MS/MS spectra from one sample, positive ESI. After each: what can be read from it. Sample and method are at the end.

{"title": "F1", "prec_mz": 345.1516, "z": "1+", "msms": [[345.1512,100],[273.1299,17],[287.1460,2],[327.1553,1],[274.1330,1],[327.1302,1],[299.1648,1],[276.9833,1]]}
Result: C14H26NaO8+; most likely C14H26O8 as [M+Na]+. No structure assigned. (p = 0.77). It comes off at 4.7 min.
Assigned peaks: 273.1299: C11H22NaO6+; 287.1460: C12H24NaO6+; 345.1512: precursor

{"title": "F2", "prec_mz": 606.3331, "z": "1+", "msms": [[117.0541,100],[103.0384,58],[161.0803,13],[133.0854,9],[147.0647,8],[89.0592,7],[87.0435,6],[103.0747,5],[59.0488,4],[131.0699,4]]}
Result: Likely COC(=O)COCCOCCOCCOCCOCCOCCOCCOCCOCCOCCOCC(=O)O (C25H48O15, [M+NH4]+). Likely class: Carboxylic acids and derivatives. (p = 0.71). It comes off at 4.7 min.
Ranked candidates for C25H48O15 [M+NH4]+: COC(=O)COCCOCCOCCOCCOCCOCCOCCOCCOCCOCCOCC(=O)O, p=71%; none of these, p=29%
Assigned peaks: 59.0488: C3H7O+; 87.0435: C4H7O2+; 89.0592: C4H9O2+; 103.0384: C4H7O3+; 103.0747: C5H11O2+; 117.0541: C5H9O3+ (piece *CCOCC(=O)OC); 133.0854: C6H13O3+; 147.0647: C6H11O4+; 161.0803: C7H13O4+ (piece *CCOCCOCC(=O)OC)

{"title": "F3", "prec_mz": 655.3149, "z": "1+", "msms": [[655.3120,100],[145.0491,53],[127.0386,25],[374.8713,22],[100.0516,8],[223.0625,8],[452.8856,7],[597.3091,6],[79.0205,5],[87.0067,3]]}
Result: [M+Na]+ of C27H52O16; best candidate, uncertain: COC(=O)COCCOCCOCCOCCOCCOCCOCCOCCOCCOCCOCCOCC(=O)O. Likely class: Carboxylic acids and derivatives. This ion alone may not settle the call. (p = 0.65). It comes off at 4.8 min.
Assigned peaks: 87.0067: C3H3O3+; 127.0386: C6H7O3+; 145.0491: C6H9O4+; 597.3091: C27H49O14+; 655.3120: precursor

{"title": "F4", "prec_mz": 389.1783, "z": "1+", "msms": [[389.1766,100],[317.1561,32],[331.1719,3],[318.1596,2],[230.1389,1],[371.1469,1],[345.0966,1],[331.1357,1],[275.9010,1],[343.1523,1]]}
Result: C16H30NaO9+; most likely C16H30O9 as [M+Na]+. No structure assigned. (p = 0.86). It comes off at 4.9 min.
Assigned peaks: 317.1561: C13H26NaO7+; 331.1719: C14H28NaO7+; 389.1766: precursor

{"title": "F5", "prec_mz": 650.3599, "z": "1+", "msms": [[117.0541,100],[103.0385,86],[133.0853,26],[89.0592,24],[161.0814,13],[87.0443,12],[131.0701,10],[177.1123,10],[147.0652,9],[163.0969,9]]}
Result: [M+NH4]+ of C27H52O16; best candidate, uncertain: COC(=O)COCCOCCOCCOCCOCCOCCOCCOCCOCCOCCOCCOCC(=O)O. (p = 0.69). It comes off at 4.9 min.
Ranked candidates for C27H52O16 [M+NH4]+: COC(=O)COCCOCCOCCOCCOCCOCCOCCOCCOCCOCCOCCOCC(=O)O, p=69%; none of these, p=31%
Assigned peaks: 87.0443: C4H7O2+; 89.0592: C4H9O2+; 103.0385: C4H7O3+; 117.0541: C5H9O3+; 131.0701: C6H11O3+; 133.0853: C6H13O3+; 147.0652: C6H11O4+; 177.1123: C8H17O4+

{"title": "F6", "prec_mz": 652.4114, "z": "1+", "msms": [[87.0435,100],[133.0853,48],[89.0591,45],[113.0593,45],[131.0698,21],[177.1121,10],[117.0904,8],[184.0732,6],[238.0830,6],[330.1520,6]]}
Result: [M+NH4]+ of C28H58O15; best candidate, uncertain: HO-PEG14-OH, OCCOCCOCCOCCOCCOCCOCCOCCOCCOCCOCCOCCOCCOCCO. Likely class: Organooxygen compounds. (p = 0.67). It comes off at 4.9 min.
Ranked candidates for C28H58O15 [M+NH4]+: HO-PEG14-OH, OCCOCCOCCOCCOCCOCCOCCOCCOCCOCCOCCOCCOCCOCCO, p=67%; none of these, p=33%
Assigned peaks: 87.0435: C4H7O2+; 89.0591: C4H9O2+; 113.0593: C6H9O2+; 117.0904: C6H13O2+; 131.0698: C6H11O3+; 133.0853: C6H13O3+; 177.1121: C8H17O4+

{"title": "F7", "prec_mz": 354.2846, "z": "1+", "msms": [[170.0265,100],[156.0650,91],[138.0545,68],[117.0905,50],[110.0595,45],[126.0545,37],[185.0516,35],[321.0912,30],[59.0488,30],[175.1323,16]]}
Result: Composition C17H40NO6+; not identified further. A better scan would help confirm this. It comes off at 5.0 min.

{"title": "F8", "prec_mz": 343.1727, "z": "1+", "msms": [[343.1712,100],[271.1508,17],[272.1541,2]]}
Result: C15H28NaO7+; most likely C15H28O7 as [M+Na]+. No structure assigned. (p = 0.78). It comes off at 5.2 min.
Ranked candidates for C15H28O7 [M+Na]+: C=CC(=O)OCCOCCOCCOCCOCCOCC, p=10%; C=CC(=O)OC(C)COCC(COCC(C)O)OCC(C)O, p=10%; C=CC(=O)OCC(O)COCCCCCCOCC(O)CO, p=5%; C=CC(=O)OCCOCC(COCCOC)COCCOC, p=3%; none of these, p=72%
Assigned peaks: 271.1508: C12H24NaO5+; 343.1712: precursor

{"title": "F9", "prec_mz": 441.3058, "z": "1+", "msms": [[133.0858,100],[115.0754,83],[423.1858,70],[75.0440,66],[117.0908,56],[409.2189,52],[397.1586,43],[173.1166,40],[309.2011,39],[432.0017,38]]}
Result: Tentative composition C21H45O9+. It comes off at 5.3 min.

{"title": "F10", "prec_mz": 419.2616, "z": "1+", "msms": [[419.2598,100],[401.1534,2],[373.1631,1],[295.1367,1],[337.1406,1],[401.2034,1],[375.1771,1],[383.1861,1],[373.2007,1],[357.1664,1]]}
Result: Composition C19H40NaO8+; not identified further. This ion alone may not settle the call. It comes off at 5.4 min.

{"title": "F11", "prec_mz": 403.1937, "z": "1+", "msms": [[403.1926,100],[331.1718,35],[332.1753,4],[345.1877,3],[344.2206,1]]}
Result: C17H32NaO9+; most likely C17H32O9 as [M+Na]+. No structure assigned. Likely class: Carboxylic acids and derivatives. (p = 0.83). It comes off at 5.5 min.
Ranked candidates for C17H32O9 [M+Na]+: C=CCOCCOCCOCCOCCOCCOCCOCC(=O)O, p=21%; C=COCCOCCOCCOCCOCCOCCOCCC(=O)O, p=13%; C=CC(=O)OCCOCCOCCOCCOCCOCCOCCO, p=4%; none of these, p=62%
Assigned peaks: 331.1718: C14H28NaO7+; 345.1877: C15H30NaO7+; 403.1926: precursor

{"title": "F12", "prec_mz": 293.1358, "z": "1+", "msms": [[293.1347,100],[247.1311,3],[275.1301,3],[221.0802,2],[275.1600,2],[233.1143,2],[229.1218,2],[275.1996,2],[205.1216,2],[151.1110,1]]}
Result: Composition C14H22NaO5+; not identified further. This ion alone may not settle the call. It comes off at 5.5 min.

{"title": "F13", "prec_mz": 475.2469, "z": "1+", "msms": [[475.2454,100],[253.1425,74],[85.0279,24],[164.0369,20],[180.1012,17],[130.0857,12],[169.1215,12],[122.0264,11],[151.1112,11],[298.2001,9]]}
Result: By mass alone: 169.1215 C10H17O2+, 151.1112 C10H15O+, 130.0857 C6H12NO2+, 85.0279 C4H5O2+. Formula candidates: C22H39N2O7S+, score 0.27. It comes off at 5.5 min.

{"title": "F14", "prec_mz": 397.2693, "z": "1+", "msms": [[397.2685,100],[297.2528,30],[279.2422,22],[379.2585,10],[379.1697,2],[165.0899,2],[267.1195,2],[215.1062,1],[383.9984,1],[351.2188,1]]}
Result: Tentative composition C21H37N2O5+. (p = 0.57). It comes off at 5.6 min.
Assigned peaks: 165.0899: C10H13O2+; 215.1062: C14H15O2+; 279.2422: C17H31N2O+; 297.2528: C17H33N2O2+; 379.2585: C21H35N2O4+; 397.2685: precursor

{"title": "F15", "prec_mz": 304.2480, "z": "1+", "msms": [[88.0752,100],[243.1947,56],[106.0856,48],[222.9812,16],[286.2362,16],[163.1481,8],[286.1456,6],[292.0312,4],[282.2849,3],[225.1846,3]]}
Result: Mass differences fit H2O to 286.2362. Formula candidates: C16H34NO4+, score 0.96. Top candidate: [M+H]+ of C16H33NO4. Assuming C16H34NO4+: fragment formulas: 286.2362 C16H32NO3+, 243.1947 C14H27O3+, 163.1481 C12H19+, 106.0856 C4H12NO2+, 88.0752 C4H10NO+. It comes off at 5.7 min.

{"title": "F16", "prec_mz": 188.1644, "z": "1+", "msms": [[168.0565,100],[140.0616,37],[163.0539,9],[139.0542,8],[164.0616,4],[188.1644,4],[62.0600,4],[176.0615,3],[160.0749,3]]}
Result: Composition C10H22NO2+; not identified further. A better scan would help confirm this. It comes off at 5.7 min.

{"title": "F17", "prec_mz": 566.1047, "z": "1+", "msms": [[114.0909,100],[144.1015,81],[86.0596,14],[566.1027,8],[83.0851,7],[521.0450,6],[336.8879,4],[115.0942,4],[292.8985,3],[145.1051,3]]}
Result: By mass alone: 144.1015 C7H14NO2+, 114.0909 C6H12NO+, 86.0596 C4H8NO+, 83.0851 C6H11+. It comes off at 5.8 min.

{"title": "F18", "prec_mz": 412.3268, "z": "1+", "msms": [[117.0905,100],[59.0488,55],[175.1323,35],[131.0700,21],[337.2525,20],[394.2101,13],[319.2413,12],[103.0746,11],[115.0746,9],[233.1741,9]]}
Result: C20H46NO7+; most likely C20H42O7 as [M+NH4]+. No structure assigned. Likely class: Organooxygen compounds. A better scan would help confirm this. (p = 0.90). It comes off at 5.8 min.
Ranked candidates for C20H42O7 [M+NH4]+: CCOC(C)COC(C)COC(C)COC(C)COC(C)COC(C)CO, p=35%; CCOCC(C)OCC(C)OCC(C)OCC(C)OCC(C)OCC(C)O, p=22%; none of these, p=43%
Assigned peaks: 59.0488: C3H7O+; 103.0746: C5H11O2+; 115.0746: C6H11O2+; 117.0905: C6H13O2+; 131.0700: C6H11O3+; 175.1323: C9H19O3+

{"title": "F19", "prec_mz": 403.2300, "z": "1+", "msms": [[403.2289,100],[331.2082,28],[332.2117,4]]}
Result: C18H36NaO8+; most likely C18H36O8 as [M+Na]+. No structure assigned. (p = 0.85). It comes off at 5.8 min.
Ranked candidates for C18H36O8 [M+Na]+: CC(O)COC(C)COC(C)COC(C)COC(C)COCCC(=O)O, p=30%; CCC(C)COCCOCCOCCOCCOCCOCCC(=O)O, p=12%; CC(O)COC(C)COC(C)COC(C)COC(C)COC(C)C(=O)O (in silico), p=3%; none of these, p=55%
Assigned peaks: 331.2082: C15H32NaO6+; 403.2289: precursor

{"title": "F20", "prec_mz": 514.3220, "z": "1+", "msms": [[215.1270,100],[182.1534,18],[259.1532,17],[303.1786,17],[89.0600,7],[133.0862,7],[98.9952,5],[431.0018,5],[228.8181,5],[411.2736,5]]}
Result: C23H48NO11+; most likely C23H44O11 as [M+NH4]+. No structure assigned. (p = 0.84). It comes off at 5.8 min.
Ranked candidates for C23H44O11 [M+NH4]+: O=C(O)CCCCCCCC(=O)OCCOCCOCCOCCOCCOCCOCCO (in silico), p=15%; O=C(CCCCCCCC(=O)OCCOCCOCCOCCO)OCCOCCOCCO (in silico), p=7%; none of these, p=78%
Assigned peaks: 89.0600: C4H9O2+; 133.0862: C6H13O3+; 182.1534: C11H20NO+; 215.1270: C11H19O4+; 259.1532: C13H23O5+

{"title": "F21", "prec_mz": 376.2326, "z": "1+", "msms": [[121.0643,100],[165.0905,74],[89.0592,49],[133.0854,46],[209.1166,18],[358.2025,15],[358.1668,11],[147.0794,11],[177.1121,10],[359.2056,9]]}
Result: Likely OCCOCCOCCOCCOCCOCCOc1ccccc1 (C18H30O7, [M+NH4]+). (p = 0.75). It comes off at 5.9 min.
Ranked candidates for C18H30O7 [M+NH4]+: OCCOCCOCCOCCOCCOCCOc1ccccc1, p=75%; none of these, p=25%
Assigned peaks: 89.0592: C4H9O2+ (piece *CCOCCO); 121.0643: C8H9O+ (piece *CCOc1ccccc1); 133.0854: C6H13O3+ (piece *CCOCCOCCO); 147.0794: C10H11O+; 165.0905: C10H13O2+ (piece *CCOCCOc1ccccc1); 177.1121: C8H17O4+ (piece *CCOCCOCCOCCO); 359.2056: C18H31O7+

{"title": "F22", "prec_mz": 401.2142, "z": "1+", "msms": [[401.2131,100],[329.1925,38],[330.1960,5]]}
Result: C18H34NaO8+; most likely C18H34O8 as [M+Na]+. No structure assigned. (p = 0.85). It comes off at 6.0 min.
Assigned peaks: 329.1925: C15H30NaO6+; 401.2131: precursor

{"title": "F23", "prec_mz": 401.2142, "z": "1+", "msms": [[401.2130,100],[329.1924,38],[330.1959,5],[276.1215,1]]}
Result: C18H34NaO8+; most likely C18H34O8 as [M+Na]+. No structure assigned. (p = 0.85). It comes off at 6.0 min.
Assigned peaks: 329.1924: C15H30NaO6+; 401.2130: precursor

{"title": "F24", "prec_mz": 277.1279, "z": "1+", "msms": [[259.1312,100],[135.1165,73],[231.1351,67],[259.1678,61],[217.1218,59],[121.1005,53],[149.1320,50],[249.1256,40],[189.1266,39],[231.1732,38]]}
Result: Tentative composition C12H21O7+. A better scan would help confirm this. It comes off at 6.0 min.

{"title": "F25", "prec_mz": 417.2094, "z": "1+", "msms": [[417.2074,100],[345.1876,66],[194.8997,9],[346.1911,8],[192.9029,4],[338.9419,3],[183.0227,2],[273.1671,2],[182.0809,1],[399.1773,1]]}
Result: C18H34NaO9+; most likely C18H34O9 as [M+Na]+. No structure assigned. This ion alone may not settle the call. (p = 0.73). It comes off at 6.2 min.
Assigned peaks: 345.1876: C15H30NaO7+; 417.2074: precursor

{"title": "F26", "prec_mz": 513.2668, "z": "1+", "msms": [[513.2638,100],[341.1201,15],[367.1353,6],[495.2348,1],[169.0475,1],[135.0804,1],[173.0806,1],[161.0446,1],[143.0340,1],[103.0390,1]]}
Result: [M+Na]+ of C24H42O10; best candidate, uncertain: OCCOCCOCCOCCOCCOCCOCCOCCOCCOc1ccccc1. Likely class: Phenol ethers. This ion alone may not settle the call. (p = 0.70). It comes off at 6.2 min.
Assigned peaks: 103.0390: C4H7O3+; 135.0804: C9H11O+; 143.0340: C6H7O4+; 161.0446: C6H9O5+; 169.0475: C6H10NaO4+; 173.0806: C8H13O4+; 341.1201: C14H22NaO8+; 367.1353: C16H24NaO8+; 513.2638: precursor

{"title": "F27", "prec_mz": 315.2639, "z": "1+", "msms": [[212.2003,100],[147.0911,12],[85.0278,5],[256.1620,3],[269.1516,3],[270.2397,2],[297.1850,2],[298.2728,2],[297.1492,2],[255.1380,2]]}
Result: Likely 2-[3-(decanoylamino)propyl-dimethylazaniumyl]acetate, CCCCCCCCCC(=O)NCCC[N+](C)(C)CC(=O)[O-] (C17H34N2O3, [M+H]+). (p = 0.70). It comes off at 6.3 min.
Ranked candidates for C17H34N2O3 [M+H]+: 2-[3-(decanoylamino)propyl-dimethylazaniumyl]acetate, CCCCCCCCCC(=O)NCCC[N+](C)(C)CC(=O)[O-], p=70%; none of these, p=30%
Assigned peaks: 85.0278: C4H5O2+; 147.0911: C9H11N2+; 212.2003: C13H26NO+ (piece *CCCNC(=O)CCCCCCCCC)

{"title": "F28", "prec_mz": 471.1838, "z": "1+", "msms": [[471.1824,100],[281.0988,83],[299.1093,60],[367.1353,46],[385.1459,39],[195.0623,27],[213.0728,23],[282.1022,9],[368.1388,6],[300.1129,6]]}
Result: Likely CC(O)CC(=O)OC(C)CC(=O)OC(C)CC(=O)OC(C)CC(=O)OC(C)CC(=O)O (C20H32O11, [M+Na]+). Likely class: Carboxylic acids and derivatives. (p = 0.78). It comes off at 6.3 min.
Ranked candidates for C20H32O11 [M+Na]+: CC(O)CC(=O)OC(C)CC(=O)OC(C)CC(=O)OC(C)CC(=O)OC(C)CC(=O)O, p=78%; none of these, p=22%
Assigned peaks: 195.0623: C8H12NaO4+; 213.0728: C8H14NaO5+; 281.0988: C12H18NaO6+; 299.1093: C12H20NaO7+; 367.1353: C16H24NaO8+; 385.1459: C16H26NaO9+; 471.1824: precursor

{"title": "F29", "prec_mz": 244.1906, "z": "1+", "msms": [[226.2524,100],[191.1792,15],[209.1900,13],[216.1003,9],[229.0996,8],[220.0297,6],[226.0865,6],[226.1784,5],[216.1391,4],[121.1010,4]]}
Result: Composition C13H26NO3+; not identified further. A better scan would help confirm this. It comes off at 6.4 min.

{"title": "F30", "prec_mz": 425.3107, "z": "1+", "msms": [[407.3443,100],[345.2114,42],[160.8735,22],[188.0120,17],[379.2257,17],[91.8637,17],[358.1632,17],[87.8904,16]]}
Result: Composition C21H45O8+; not identified further. A better scan would help confirm this. It comes off at 6.4 min.

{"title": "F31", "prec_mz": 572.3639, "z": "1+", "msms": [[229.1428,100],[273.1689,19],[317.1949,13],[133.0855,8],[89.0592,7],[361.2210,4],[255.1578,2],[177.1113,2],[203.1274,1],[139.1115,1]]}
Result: [M+NH4]+ of C26H50O12; best candidate, uncertain: O=C(CCCCCCCCC(=O)OCCOCCOCCOCCO)OCCOCCOCCOCCO. (p = 0.67). It comes off at 6.4 min.
Ranked candidates for C26H50O12 [M+NH4]+: O=C(CCCCCCCCC(=O)OCCOCCOCCOCCO)OCCOCCOCCOCCO, p=67%; none of these, p=33%
Assigned peaks: 89.0592: C4H9O2+; 133.0855: C6H13O3+; 229.1428: C12H21O4+; 273.1689: C14H25O5+

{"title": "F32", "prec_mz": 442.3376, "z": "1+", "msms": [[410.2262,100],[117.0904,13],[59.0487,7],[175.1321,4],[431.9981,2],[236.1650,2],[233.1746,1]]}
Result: Composition C21H48NO8+; not identified further. Much of the strong signal is not assigned to this ion. It comes off at 6.5 min.

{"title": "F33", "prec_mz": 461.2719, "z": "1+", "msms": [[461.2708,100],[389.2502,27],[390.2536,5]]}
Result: Tentatively CCCCCCOCCOCCOCCOCCOCCOCCOCCC(=O)O or a related isomer (C21H42O9, [M+Na]+). Likely class: Carboxylic acids and derivatives. (p = 0.51). It comes off at 6.5 min.
Ranked candidates for C21H42O9 [M+Na]+: CCCCCCOCCOCCOCCOCCOCCOCCOCCC(=O)O, p=38%; CC(O)COC(C)COC(C)COC(C)COC(C)COC(C)COCCC(=O)O, p=17%; CC(O)COC(C)COC(C)COC(C)COC(C)COC(C)COC(C)C(=O)O (in silico), p=3%; none of these, p=42%
Assigned peaks: 389.2502: C18H38NaO7+; 461.2708: precursor

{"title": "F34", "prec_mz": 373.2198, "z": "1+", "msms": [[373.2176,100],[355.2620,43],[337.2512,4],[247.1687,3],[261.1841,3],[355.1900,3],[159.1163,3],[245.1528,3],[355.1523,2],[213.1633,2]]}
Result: Tentative composition C17H34NaO7+. A better scan would help confirm this. It comes off at 6.6 min.

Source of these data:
Source given for the study: environmental samples
Acquired on: LTQ Orbitrap Elite
Material: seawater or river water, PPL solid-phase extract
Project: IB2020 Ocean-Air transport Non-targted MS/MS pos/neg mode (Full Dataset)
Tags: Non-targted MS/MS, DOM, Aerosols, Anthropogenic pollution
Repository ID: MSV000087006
